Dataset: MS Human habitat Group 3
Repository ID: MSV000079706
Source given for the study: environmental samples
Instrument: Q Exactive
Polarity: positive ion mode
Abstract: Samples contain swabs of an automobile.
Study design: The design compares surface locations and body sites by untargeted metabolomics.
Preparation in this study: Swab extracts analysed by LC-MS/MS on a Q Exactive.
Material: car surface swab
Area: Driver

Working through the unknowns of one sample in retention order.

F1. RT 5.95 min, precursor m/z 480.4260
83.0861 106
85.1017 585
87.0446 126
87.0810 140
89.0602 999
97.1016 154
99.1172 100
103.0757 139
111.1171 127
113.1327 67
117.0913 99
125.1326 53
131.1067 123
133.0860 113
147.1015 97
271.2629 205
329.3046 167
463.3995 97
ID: Likely formula C26H54O6 ([M+NH4]+, ion C26H58NO6+). Confidence 0.86.
Candidates for C26H54O6 [M+NH4]+, with the chance of each: CCCCCCCCCCCCOCCOCC(C)OCC(C)OCC(C)OCC(C)O (in silico), p=0.10; other, p=0.90
Annotated peaks: 83.0861 C6H11+; 85.1017 C6H13+; 87.0446 C4H7O2+; 87.0810 C5H11O+; 97.1016 C7H13+; 99.1172 C7H15+; 103.0757 C5H11O2+; 111.1171 C8H15+; 113.1327 C8H17+; 117.0913 C6H13O2+; 125.1326 C9H17+; 131.1067 C7H15O2+; 147.1015 C7H15O3+; 463.3995 C26H55O6+ (NH3 lost)

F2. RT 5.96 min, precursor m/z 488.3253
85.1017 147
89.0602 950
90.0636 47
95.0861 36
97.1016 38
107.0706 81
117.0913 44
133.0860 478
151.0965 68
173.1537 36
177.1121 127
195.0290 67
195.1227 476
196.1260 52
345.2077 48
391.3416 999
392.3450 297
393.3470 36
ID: Likely CCCCCCCCCCCCCCOCCOCCOCCOCCOS(=O)(=O)O or a close isomer (C22H46O8S, [M+NH4]+). Confidence 0.73.
Candidates for C22H46O8S [M+NH4]+, with the chance of each: CCCCCCCCCCCCCCOCCOCCOCCOCCOS(=O)(=O)O, p=0.73; other, p=0.27
Annotated peaks: 85.1017 C6H13+; 89.0602 C4H9O2+; 107.0706 C4H11O3+; 117.0913 C6H13O2+; 151.0965 C6H15O4+; 177.1121 C8H17O4+; 195.1227 C8H19O5+; 391.3416 C22H47O5+ (H3NO3S lost)

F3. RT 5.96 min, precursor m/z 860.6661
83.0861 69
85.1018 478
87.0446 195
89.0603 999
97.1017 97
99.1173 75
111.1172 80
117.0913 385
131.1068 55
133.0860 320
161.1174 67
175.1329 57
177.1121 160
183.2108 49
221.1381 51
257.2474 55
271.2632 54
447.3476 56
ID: Tentatively CCCCCCCCCCCCCCCCCCOCCOCCOCCOCCOCCOCCOCCOCCOCCOCCOCCOCCOCCO or a related isomer (C44H90O14, [M+NH4]+). Confidence 0.52.
Annotated peaks: 83.0861 C6H11+; 85.1018 C6H13+; 87.0446 C4H7O2+; 89.0603 C4H9O2+; 97.1017 C7H13+; 99.1173 C7H15+; 111.1172 C8H15+; 117.0913 C6H13O2+; 131.1068 C7H15O2+; 161.1174 C8H17O3+; 175.1329 C9H19O3+; 177.1121 C8H17O4+; 183.2108 C13H27+; 221.1381 C10H21O5+; 257.2474 C16H33O2+; 271.2632 C17H35O2+; 447.3476 C28H47O4+

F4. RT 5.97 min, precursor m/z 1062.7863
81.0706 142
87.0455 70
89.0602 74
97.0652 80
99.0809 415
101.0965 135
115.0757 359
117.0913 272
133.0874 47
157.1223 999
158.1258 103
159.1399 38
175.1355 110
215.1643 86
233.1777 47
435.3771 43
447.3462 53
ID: By mass alone: 157.1223 C9H17O2+, 117.0913 C6H13O2+, 115.0757 C6H11O2+, 101.0965 C6H13O+, 99.0809 C6H11O+, 97.0652 C6H9O+, 89.0602 C4H9O2+, 81.0706 C6H9+. No formula scored well. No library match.

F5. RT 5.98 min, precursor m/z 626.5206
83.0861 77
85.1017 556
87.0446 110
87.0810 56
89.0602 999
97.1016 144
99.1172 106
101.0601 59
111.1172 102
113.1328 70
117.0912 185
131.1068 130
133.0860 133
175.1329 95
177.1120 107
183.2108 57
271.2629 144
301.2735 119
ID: Likely formula C33H68O9 ([M+NH4]+, ion C33H72NO9+). Confidence 0.91.
Candidates for C33H68O9 [M+NH4]+, with the chance of each: CCCCCCCCCCCCOCCOCCOCCOC(C)COC(C)COC(C)COC(C)COC(C)CO (in silico), p=0.08; CCCCCCCCCCCCOCCOCCOCCOCC(C)OCC(C)OCC(C)OCC(C)OCC(C)O (in silico), p=0.03; other, p=0.89
Annotated peaks: 83.0861 C6H11+; 85.1017 C6H13+; 87.0446 C4H7O2+; 87.0810 C5H11O+; 97.1016 C7H13+; 99.1172 C7H15+; 101.0601 C5H9O2+; 111.1172 C8H15+; 113.1328 C8H17+; 117.0912 C6H13O2+; 131.1068 C7H15O2+; 175.1329 C9H19O3+; 183.2108 C13H27+; 271.2629 C17H35O2+; 301.2735 C18H37O3+

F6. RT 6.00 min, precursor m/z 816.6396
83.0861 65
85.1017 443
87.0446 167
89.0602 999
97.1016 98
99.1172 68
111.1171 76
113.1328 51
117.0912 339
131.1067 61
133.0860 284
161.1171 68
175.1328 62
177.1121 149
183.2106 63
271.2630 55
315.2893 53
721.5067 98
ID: Tentatively CCCCCCCCCCCCCOCCOCCOCCOCCOCCOCCOCCOCCOCCOCCOCCOCCOCCCCC or a related isomer (C42H86O13, [M+NH4]+). Class: Organooxygen compounds. Confidence 0.52.
Annotated peaks: 83.0861 C6H11+; 85.1017 C6H13+; 87.0446 C4H7O2+; 89.0602 C4H9O2+; 97.1016 C7H13+; 99.1172 C7H15+; 111.1171 C8H15+; 113.1328 C8H17+; 117.0912 C6H13O2+; 131.1067 C7H15O2+; 161.1171 C8H17O3+; 175.1328 C9H19O3+; 177.1121 C8H17O4+; 183.2106 C13H27+; 271.2630 C17H35O2+; 315.2893 C19H39O3+

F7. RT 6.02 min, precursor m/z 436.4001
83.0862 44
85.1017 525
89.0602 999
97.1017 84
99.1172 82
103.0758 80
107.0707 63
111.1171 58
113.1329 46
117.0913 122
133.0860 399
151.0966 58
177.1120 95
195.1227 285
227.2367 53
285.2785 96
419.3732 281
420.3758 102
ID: Tentatively 2-[2-[2-(2-hexadecoxyethoxy)ethoxy]ethoxy]ethanol, CCCCCCCCCCCCCCCCOCCOCCOCCOCCO or a related isomer (C24H50O5, [M+NH4]+). Confidence 0.56.
Candidates for C24H50O5 [M+NH4]+, with the chance of each: 2-[2-[2-(2-hexadecoxyethoxy)ethoxy]ethoxy]ethanol, CCCCCCCCCCCCCCCCOCCOCCOCCOCCO, p=0.56; other, p=0.44
Annotated peaks: 83.0862 C6H11+; 85.1017 C6H13+; 97.1017 C7H13+; 99.1172 C7H15+; 103.0758 C5H11O2+; 107.0707 C4H11O3+; 111.1171 C8H15+; 113.1329 C8H17+; 117.0913 C6H13O2+; 151.0966 C6H15O4+; 195.1227 C8H19O5+; 227.2367 C15H31O+; 419.3732 C24H51O5+ (NH3 lost)

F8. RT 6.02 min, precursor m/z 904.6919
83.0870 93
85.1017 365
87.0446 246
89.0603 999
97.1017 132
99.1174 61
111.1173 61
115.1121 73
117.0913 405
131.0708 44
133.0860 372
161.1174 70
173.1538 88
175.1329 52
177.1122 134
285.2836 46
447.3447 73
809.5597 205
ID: Likely formula C46H94O15 ([M+NH4]+, ion C46H98NO15+). Confidence 0.85.
Candidates for C46H94O15 [M+NH4]+, with the chance of each: CCCCCCCCCCCCCCCCCCOCCOCCOCCOCCOCCOCCOCCOCCOCCOCCOCCOCCOCCOCCO, p=0.48; other, p=0.52
Annotated peaks: 85.1017 C6H13+; 87.0446 C4H7O2+; 89.0603 C4H9O2+; 97.1017 C7H13+; 99.1174 C7H15+; 111.1173 C8H15+; 115.1121 C7H15O+; 117.0913 C6H13O2+; 131.0708 C6H11O3+; 161.1174 C8H17O3+; 173.1538 C10H21O2+; 175.1329 C9H19O3+; 177.1122 C8H17O4+

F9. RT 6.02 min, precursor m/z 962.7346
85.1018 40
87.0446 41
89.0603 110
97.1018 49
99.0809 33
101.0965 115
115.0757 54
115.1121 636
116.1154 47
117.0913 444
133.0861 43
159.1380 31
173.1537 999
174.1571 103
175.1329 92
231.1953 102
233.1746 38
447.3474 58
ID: Tentative composition C49H104NO16+. Confidence 0.50.
Candidates for C49H100O16 [M+NH4]+, with the chance of each: CCCCOCC(C)OCC(C)OCC(C)OCC(C)OCC(C)OCC(C)OCC(C)OCC(C)OCC(C)OCC(C)OCC(C)OCC(C)OCC(C)OCC(C)OCC(C)O (in silico), p=0.13; other, p=0.87
Annotated peaks: 87.0446 C4H7O2+; 89.0603 C4H9O2+; 97.1018 C7H13+; 101.0965 C6H13O+; 115.0757 C6H11O2+; 115.1121 C7H15O+; 117.0913 C6H13O2+; 173.1537 C10H21O2+; 175.1329 C9H19O3+; 231.1953 C13H27O3+; 447.3474 C28H47O4+

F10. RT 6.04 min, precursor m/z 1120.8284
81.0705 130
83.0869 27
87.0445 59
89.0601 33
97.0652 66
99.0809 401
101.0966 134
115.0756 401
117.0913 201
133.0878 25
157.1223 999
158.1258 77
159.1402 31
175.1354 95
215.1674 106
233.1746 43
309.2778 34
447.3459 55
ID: By mass alone: 157.1223 C9H17O2+, 117.0913 C6H13O2+, 115.0756 C6H11O2+, 101.0966 C6H13O+, 99.0809 C6H11O+, 97.0652 C6H9O+, 87.0445 C4H7O2+, 81.0705 C6H9+. No formula scored well. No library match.

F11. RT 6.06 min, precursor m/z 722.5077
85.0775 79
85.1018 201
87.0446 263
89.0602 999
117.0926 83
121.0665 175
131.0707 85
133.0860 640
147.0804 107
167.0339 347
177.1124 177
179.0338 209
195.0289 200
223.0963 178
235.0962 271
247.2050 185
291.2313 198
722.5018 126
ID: Tentatively CCCCCCCCCc1ccc(OCCOCCOCCOCCOCCOCCOCCOCCOCCOCCOCCO)cc1 or a related isomer (C37H68O12, [M+NH4]+). Confidence 0.52.
Candidates for C37H68O12 [M+NH4]+, with the chance of each: CCCCCCCCCc1ccc(OCCOCCOCCOCCOCCOCCOCCOCCOCCOCCOCCO)cc1, p=0.34; CCCCCCC(C)(C)c1ccc(OCCOCCOCCOCCOCCOCCOCCOCCOCCOCCOCCO)cc1, p=0.09; CCC(C)CCC(CC)c1ccc(OCCOCCOCCOCCOCCOCCOCCOCCOCCOCCOCCO)cc1, p=0.04; other, p=0.53
Annotated peaks: 85.1018 C6H13+; 87.0446 C4H7O2+; 89.0602 C4H9O2+; 131.0707 C6H11O3+; 147.0804 C10H11O+; 167.0339 C8H7O4+; 177.1124 C8H17O4+; 179.0338 C9H7O4+; 195.0289 C9H7O5+; 223.0963 C12H15O4+; 235.0962 C13H15O4+; 247.2050 C17H27O+; 291.2313 C19H31O2+; 722.5018 C37H72NO12+ (precursor)

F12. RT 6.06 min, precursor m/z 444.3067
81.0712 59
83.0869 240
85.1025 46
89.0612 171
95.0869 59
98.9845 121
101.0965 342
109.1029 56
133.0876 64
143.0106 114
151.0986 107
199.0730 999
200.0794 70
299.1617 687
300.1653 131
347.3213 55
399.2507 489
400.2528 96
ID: Likely formula C20H43O7P ([M+NH4]+, ion C20H47NO7P+). Confidence 0.83.
Candidates for C20H43O7P [M+NH4]+, with the chance of each: CCCCCCOCCOP(=O)(OCCOCCCC)OCCOCCCC (in silico), p=0.10; other, p=0.90
Annotated peaks: 98.9845 H4O4P+; 101.0965 C6H13O+; 143.0106 C2H8O5P+; 151.0986 C9H13NO+•; 199.0730 C6H16O5P+; 299.1617 C12H28O6P+; 399.2507 C18H40O7P+ (C2H7N lost)

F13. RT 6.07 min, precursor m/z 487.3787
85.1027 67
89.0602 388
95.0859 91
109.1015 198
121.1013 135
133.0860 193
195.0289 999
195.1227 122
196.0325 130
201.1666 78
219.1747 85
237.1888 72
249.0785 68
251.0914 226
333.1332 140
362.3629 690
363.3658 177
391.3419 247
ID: Tentative composition C31H51O4+. Some main peaks are unassigned, so the spectrum may be mixed.

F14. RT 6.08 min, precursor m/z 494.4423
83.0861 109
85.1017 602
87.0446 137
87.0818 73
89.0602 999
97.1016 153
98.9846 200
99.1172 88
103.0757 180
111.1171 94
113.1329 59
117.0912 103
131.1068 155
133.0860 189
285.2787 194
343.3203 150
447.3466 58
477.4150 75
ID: Tentatively CCCCCCCCCCCCCCOCC(C)OCC(C)OCC(C)OCCOCCO or a related isomer (C27H56O6, [M+NH4]+). Confidence 0.51.
Candidates for C27H56O6 [M+NH4]+, with the chance of each: CCCCCCCCCCCCCCOCC(C)OCC(C)OCC(C)OCCOCCO, p=0.25; CCCCCCCCCCCCCCOCCOCCOCC(C)OCCOCCOCC (in silico), p=0.04; other, p=0.71
Annotated peaks: 83.0861 C6H11+; 85.1017 C6H13+; 87.0446 C4H7O2+; 97.1016 C7H13+; 99.1172 C7H15+; 103.0757 C5H11O2+; 111.1171 C8H15+; 113.1329 C8H17+; 117.0912 C6H13O2+; 131.1068 C7H15O2+; 477.4150 C27H57O6+ (NH3 lost)

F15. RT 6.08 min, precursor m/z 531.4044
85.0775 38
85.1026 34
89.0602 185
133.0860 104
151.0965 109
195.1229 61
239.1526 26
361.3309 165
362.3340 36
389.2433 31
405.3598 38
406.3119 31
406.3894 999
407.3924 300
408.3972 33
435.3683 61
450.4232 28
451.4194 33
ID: By mass alone: 89.0602 C4H9O2+. No formula scored well. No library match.

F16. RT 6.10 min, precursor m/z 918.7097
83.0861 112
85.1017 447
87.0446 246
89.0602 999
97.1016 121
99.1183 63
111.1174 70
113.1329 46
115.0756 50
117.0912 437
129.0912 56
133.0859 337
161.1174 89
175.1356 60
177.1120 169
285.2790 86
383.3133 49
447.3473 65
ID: By mass alone: 161.1174 C8H17O3+, 129.0912 C7H13O2+, 117.0912 C6H13O2+, 115.0756 C6H11O2+, 111.1174 C8H15+, 97.1016 C7H13+, 89.0602 C4H9O2+, 87.0446 C4H7O2+, 85.1017 C6H13+, 83.0861 C6H11+. No formula scored well. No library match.

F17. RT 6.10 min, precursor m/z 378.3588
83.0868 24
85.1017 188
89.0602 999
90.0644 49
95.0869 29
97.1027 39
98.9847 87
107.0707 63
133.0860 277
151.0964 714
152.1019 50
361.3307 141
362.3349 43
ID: Tentatively 2-[2-(2-pentadecoxyethoxy)ethoxy]ethanol, CCCCCCCCCCCCCCCOCCOCCOCCO or a related isomer (C21H44O4, [M+NH4]+). Class: Organooxygen compounds. Confidence 0.66.
Candidates for C21H44O4 [M+NH4]+, with the chance of each: 2-[2-(2-pentadecoxyethoxy)ethoxy]ethanol, CCCCCCCCCCCCCCCOCCOCCOCCO, p=0.66; other, p=0.34
Annotated peaks: 85.1017 C6H13+; 107.0707 C4H11O3+; 151.0964 C6H15O4+; 361.3307 C21H45O4+ (NH3 lost)

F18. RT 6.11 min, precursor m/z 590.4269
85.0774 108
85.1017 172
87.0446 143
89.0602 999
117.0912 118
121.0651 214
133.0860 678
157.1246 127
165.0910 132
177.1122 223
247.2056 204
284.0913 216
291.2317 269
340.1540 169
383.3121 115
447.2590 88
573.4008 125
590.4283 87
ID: Tentatively CCCCCCCCCc1ccc(OCCOCCOCCOCCOCCOCCOCCOCCO)cc1 or a related isomer (C31H56O9, [M+NH4]+). Confidence 0.51.
Candidates for C31H56O9 [M+NH4]+, with the chance of each: CCCCCCCCCc1ccc(OCCOCCOCCOCCOCCOCCOCCOCCO)cc1, p=0.17; CCCCCCCCCc1ccccc1OCCOCCOCCOCCOCCOCCOCCOCCO, p=0.07; CCCCCCC(C)(C)c1ccc(OCCOCCOCCOCCOCCOCCOCCOCCO)cc1, p=0.04; other, p=0.72
Annotated peaks: 85.1017 C6H13+; 87.0446 C4H7O2+; 117.0912 C6H13O2+; 121.0651 C8H9O+; 165.0910 C10H13O2+; 247.2056 C17H27O+; 291.2317 C19H31O2+; 447.2590 C22H39O9+; 573.4008 C31H57O9+ (NH3 lost); 590.4283 C31H60NO9+ (precursor)

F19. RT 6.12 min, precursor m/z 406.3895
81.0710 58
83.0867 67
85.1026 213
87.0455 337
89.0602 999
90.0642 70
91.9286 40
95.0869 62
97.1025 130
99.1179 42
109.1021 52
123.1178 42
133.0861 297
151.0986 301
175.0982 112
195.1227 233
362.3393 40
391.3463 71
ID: By mass alone: 89.0602 C4H9O2+. No formula scored well. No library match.

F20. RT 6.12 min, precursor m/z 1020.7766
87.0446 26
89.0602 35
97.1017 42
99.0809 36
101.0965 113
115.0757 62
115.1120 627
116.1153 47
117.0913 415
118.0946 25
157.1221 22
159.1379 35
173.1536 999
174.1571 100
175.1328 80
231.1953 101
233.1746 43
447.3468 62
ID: Tentative composition C52H110NO17+. Confidence 0.64.
Candidates for C52H106O17 [M+NH4]+, with the chance of each: CCCCOCC(C)OCC(C)OCC(C)OCC(C)OCC(C)OCC(C)OCC(C)OCC(C)OCC(C)OCC(C)OCC(C)OCC(C)OCC(C)OCC(C)OCC(C)OCC(C)O, p=0.48; other, p=0.52
Annotated peaks: 97.1017 C7H13+; 101.0965 C6H13O+; 115.0757 C6H11O2+; 115.1120 C7H15O+; 117.0913 C6H13O2+; 173.1536 C10H21O2+; 175.1328 C9H19O3+; 231.1953 C13H27O3+; 233.1746 C12H25O4+; 447.3468 C28H47O4+

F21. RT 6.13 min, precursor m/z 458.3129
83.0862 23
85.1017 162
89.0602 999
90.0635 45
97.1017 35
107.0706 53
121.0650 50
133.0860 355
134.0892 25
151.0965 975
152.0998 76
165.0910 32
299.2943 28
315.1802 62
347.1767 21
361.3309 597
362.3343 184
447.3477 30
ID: Likely 2-[2-(2-pentadecoxyethoxy)ethoxy]ethyl hydrogen sulfate, CCCCCCCCCCCCCCCOCCOCCOCCOS(=O)(=O)O or a close isomer (C21H44O7S, [M+NH4]+). Confidence 0.71.
Candidates for C21H44O7S [M+NH4]+, with the chance of each: 2-[2-(2-pentadecoxyethoxy)ethoxy]ethyl hydrogen sulfate, CCCCCCCCCCCCCCCOCCOCCOCCOS(=O)(=O)O, p=0.71; other, p=0.29
Annotated peaks: 85.1017 C6H13+; 89.0602 C4H9O2+; 107.0706 C4H11O3+; 121.0650 C8H9O+; 151.0965 C6H15O4+; 361.3309 C21H45O4+ (H3NO3S lost)

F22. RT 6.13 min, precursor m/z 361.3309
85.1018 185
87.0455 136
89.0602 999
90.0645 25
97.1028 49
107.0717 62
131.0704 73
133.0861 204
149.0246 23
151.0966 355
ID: Tentatively 2-[2-(2-pentadecoxyethoxy)ethoxy]ethanol, CCCCCCCCCCCCCCCOCCOCCOCCO or a related isomer (C21H44O4, [M+H]+). Class: Organooxygen compounds. Confidence 0.54.
Candidates for C21H44O4 [M+H]+, with the chance of each: 2-[2-(2-pentadecoxyethoxy)ethoxy]ethanol, CCCCCCCCCCCCCCCOCCOCCOCCO, p=0.54; other, p=0.46
Annotated peaks: 85.1018 C6H13+; 131.0704 C6H11O3+; 151.0966 C6H15O4+

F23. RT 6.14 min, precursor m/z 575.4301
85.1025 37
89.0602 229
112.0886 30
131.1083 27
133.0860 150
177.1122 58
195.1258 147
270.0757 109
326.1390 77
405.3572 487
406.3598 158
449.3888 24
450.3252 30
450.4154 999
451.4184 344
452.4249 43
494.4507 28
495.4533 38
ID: By mass alone: 89.0602 C4H9O2+. No formula scored well. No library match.

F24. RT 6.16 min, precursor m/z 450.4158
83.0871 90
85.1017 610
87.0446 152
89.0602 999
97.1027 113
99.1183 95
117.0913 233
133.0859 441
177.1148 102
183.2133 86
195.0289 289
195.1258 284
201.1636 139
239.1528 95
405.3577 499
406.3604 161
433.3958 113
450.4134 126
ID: Mass differences fit C2H7N to 405.3577. By mass alone: 117.0913 C6H13O2+, 89.0602 C4H9O2+, 87.0446 C4H7O2+, 85.1017 C6H13+. No formula scored well. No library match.

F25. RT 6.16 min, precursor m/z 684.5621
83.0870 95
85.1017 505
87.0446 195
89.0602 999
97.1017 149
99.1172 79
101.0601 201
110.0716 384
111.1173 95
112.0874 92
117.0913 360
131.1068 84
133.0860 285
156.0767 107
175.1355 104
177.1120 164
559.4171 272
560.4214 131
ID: Likely formula C36H74O10 ([M+NH4]+, ion C36H78NO10+). Confidence 0.75.
Candidates for C36H74O10 [M+NH4]+, with the chance of each: CCCCCCCCCCCCCCCCCCOCCOCCOCCOCCOCCOCCOCCOCCOCCO, p=0.44; other, p=0.56
Annotated peaks: 85.1017 C6H13+; 87.0446 C4H7O2+; 97.1017 C7H13+; 99.1172 C7H15+; 101.0601 C5H9O2+; 111.1173 C8H15+; 117.0913 C6H13O2+; 131.1068 C7H15O2+; 175.1355 C12H17N+•
